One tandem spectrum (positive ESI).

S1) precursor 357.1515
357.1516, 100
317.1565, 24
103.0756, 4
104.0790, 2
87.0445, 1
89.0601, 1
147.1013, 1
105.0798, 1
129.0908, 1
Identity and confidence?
Small ions: 89.0601 C4H9O2+, 87.0445 C4H7O2+. Ranked ion formulas (unconfirmed): C12H25N2O10+ 0.12. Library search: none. Eluted at 3.1 min.

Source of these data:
Organism or sample type: Homo sapiens
Acquired on: Q Exactive
Preparation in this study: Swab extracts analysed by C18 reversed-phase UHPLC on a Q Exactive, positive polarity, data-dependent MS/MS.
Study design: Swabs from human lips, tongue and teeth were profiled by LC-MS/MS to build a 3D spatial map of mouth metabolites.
Material: mouth swab
Method: C18 RP-UHPLC, Q Exactive, positive mode
Data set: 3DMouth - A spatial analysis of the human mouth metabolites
Tags: Human, Swab, Mouth, Teeth
Repository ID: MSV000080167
